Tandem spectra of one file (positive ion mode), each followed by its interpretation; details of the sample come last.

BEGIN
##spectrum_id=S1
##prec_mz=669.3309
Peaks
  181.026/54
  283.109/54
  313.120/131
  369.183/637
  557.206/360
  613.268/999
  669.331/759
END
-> Precursor loses C4H8 to 613.268. Ranked ion formulas (unconfirmed): C41H46N2NaO5+ (100% of fragment height). RT 23.6 min.

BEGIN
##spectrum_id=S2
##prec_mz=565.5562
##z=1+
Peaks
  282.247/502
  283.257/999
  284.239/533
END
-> Tentative composition C36H71N2O2+. What was isolated is the M+2 isotope of that ion. RT 24.4 min.

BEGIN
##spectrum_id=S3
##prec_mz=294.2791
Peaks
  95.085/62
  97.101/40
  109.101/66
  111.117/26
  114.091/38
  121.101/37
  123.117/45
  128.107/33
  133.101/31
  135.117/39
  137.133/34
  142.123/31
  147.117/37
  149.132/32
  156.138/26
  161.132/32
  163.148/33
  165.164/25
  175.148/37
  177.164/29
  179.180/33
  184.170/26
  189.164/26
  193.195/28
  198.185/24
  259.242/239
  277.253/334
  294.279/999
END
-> Likely the lipid FA 19:2 amide (C19H35NO, [M+H]+). Confidence 0.76. RT 23.7 min.
Peak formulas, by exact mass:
95.085: C7H11+
97.101: C7H13+
109.101: C8H13+
111.117: C8H15+
114.091: C6H12NO+
121.101: C9H13+
123.117: C9H15+
128.107: C7H14NO+
133.101: C10H13+
135.117: C10H15+
137.133: C10H17+
142.123: C8H16NO+
147.117: C11H15+
149.132: C11H17+
156.138: C9H18NO+
161.132: C12H17+
163.148: C12H19+
165.164: C12H21+
177.164: C13H21+
179.180: C13H23+
184.170: C11H22NO+
193.195: C14H25+
198.185: C12H24NO+ (loss of C7H12)
259.242: C19H31+ (loss of H2O + NH3)
277.253: C19H33O+ (loss of NH3)
294.279: C19H36NO+ precursor

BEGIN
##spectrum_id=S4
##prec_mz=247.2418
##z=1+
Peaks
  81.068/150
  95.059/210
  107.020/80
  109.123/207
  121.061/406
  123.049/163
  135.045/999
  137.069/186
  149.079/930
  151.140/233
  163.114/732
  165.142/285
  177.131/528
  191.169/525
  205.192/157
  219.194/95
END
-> The ion is C18H31+. This scan alone may not settle the call. Some main peaks are unassigned, so the spectrum may be mixed. RT 24.3 min.

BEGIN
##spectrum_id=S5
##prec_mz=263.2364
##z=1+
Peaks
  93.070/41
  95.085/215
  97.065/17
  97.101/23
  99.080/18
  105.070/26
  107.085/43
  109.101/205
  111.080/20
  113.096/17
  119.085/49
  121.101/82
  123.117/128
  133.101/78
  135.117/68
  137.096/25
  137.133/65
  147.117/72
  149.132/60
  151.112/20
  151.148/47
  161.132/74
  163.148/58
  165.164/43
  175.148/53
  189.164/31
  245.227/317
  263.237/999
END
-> The ion is C18H31O+. Likely class: Fatty Acyls. Confidence 1.00. RT 23.5 min.
Peak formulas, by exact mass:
93.070: C7H9+
95.085: C7H11+
97.065: C6H9O+
97.101: C7H13+
99.080: C6H11O+
105.070: C8H9+
107.085: C8H11+
109.101: C8H13+
111.080: C7H11O+
113.096: C7H13O+
119.085: C9H11+
121.101: C9H13+
123.117: C9H15+
133.101: C10H13+
135.117: C10H15+
137.096: C9H13O+
137.133: C10H17+
147.117: C11H15+
149.132: C11H17+
151.112: C10H15O+
151.148: C11H19+
161.132: C12H17+
163.148: C12H19+
165.164: C12H21+ (loss of C6H10O)
175.148: C13H19+ (loss of C5H12O)
189.164: C14H21+ (loss of C4H10O)
245.227: C18H29+ (loss of H2O)
263.237: C18H31O+ precursor

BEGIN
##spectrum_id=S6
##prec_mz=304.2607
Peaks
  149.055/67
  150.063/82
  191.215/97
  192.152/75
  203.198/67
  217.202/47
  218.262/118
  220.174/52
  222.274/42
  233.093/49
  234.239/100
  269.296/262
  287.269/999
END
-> Tentative composition C18H35NNaO+. This ion alone may not settle the call. RT 24.0 min.

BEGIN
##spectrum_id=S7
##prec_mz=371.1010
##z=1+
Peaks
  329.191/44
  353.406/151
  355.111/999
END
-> Likely siloxane background ion. This scan alone may not settle the call. Confidence 0.93. RT 24.2 min.

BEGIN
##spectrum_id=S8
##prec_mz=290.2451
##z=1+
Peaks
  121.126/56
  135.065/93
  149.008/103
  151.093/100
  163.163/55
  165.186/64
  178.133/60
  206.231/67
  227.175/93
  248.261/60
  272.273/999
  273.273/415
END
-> The ion is C17H33NNaO+. This ion alone may not settle the call. Some main peaks are unassigned, so the spectrum may be mixed. RT 23.4 min.

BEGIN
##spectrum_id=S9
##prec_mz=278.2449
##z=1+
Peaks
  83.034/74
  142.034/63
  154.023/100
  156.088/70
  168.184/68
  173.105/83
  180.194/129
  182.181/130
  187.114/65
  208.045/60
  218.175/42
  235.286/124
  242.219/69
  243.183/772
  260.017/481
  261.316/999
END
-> Tentative composition C16H33NNaO+. This ion alone may not settle the call. RT 23.6 min.

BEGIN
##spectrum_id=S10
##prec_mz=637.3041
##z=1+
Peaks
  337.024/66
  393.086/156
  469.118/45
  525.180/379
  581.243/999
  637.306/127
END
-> Precursor loses C4H8 to 581.243. Ranked ion formulas (unconfirmed): C27H50NaO15+ (100% of fragment height). Top candidate: [M+Na]+ of C27H50O15. Assuming C27H50NaO15+: fragments: 581.243 C23H42NaO15+, 525.180 C19H34NaO15+, 469.118 C15H26NaO15+, 393.086 C11H21O15+, 337.024 C7H13O15+. RT 23.7 min.

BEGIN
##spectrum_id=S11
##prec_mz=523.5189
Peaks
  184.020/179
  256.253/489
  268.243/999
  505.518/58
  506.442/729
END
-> The ion is C33H67N2O2+. This scan alone may not settle the call. Some main peaks are unassigned, so the spectrum may be mixed. RT 23.6 min.

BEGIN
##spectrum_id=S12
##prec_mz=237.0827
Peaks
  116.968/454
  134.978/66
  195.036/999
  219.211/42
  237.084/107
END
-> Likely calcium adduct ion: CaC8H21O3S+. Confidence 0.93. RT 23.6 min.

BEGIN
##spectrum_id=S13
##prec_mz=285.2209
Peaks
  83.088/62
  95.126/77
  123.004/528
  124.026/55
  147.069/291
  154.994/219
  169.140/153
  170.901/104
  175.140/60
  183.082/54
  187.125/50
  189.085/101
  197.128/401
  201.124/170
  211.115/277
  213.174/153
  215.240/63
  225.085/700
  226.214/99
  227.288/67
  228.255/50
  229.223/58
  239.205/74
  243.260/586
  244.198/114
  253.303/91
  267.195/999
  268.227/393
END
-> The ion is C20H29O+. This scan alone may not settle the call. RT 23.9 min.

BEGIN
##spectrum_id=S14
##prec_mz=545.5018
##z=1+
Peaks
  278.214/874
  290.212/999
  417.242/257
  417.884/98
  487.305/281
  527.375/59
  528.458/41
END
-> Tentative composition C33H66N2NaO2+. This ion alone may not settle the call. Some main peaks are unassigned, so the spectrum may be mixed. RT 23.8 min.

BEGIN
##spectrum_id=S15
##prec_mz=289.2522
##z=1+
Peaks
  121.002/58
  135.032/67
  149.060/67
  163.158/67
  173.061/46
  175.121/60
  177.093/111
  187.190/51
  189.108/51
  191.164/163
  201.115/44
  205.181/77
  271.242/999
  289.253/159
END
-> Likely formula C20H32O ([M+H]+, ion C20H33O+). Confidence 0.73. RT 23.7 min.
Peak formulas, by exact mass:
271.242: C20H31+ (loss of H2O)
289.253: C20H33O+ precursor

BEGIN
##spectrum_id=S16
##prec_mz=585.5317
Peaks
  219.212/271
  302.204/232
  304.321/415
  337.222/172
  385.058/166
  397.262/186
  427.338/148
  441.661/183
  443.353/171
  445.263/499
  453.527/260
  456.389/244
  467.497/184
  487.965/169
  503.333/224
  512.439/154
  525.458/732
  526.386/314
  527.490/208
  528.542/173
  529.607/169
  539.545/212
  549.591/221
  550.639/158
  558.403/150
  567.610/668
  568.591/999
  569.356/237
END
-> The ion is C36H70N2NaO2+. This ion alone may not settle the call. Some main peaks are unassigned, so the spectrum may be mixed. RT 24.3 min.

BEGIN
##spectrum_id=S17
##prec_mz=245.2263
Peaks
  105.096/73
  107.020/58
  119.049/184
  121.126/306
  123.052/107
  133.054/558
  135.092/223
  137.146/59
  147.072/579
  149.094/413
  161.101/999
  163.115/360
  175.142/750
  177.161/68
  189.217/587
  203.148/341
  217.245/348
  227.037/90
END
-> The ion is C18H29+. This scan alone may not settle the call. Some main peaks are unassigned, so the spectrum may be mixed. RT 23.6 min.

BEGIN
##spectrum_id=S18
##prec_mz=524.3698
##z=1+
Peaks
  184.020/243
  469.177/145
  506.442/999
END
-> Tentative composition C26H55NO7P+. This scan alone may not settle the call. Some main peaks are unassigned, so the spectrum may be mixed. RT 23.6 min.

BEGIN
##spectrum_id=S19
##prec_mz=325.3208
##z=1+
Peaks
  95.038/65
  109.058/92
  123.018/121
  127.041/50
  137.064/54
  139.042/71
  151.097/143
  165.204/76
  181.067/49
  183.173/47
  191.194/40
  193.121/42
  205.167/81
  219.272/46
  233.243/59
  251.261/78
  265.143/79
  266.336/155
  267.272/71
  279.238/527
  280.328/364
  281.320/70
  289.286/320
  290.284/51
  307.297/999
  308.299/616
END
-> Tentative composition C20H41N2O+. This scan alone may not settle the call. Some main peaks are unassigned, so the spectrum may be mixed. RT 23.4 min.

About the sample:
Sample origin: Homo sapiens
Acquired on: LTQ Orbitrap Velos
Preparation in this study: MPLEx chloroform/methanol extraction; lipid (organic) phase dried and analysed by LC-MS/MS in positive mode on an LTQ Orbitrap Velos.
Treatment: MERS-CoV expressing RFP infection
Time: 18 hours
Method: lipidomics, positive mode
Material: Calu-3 2B4 cells
Data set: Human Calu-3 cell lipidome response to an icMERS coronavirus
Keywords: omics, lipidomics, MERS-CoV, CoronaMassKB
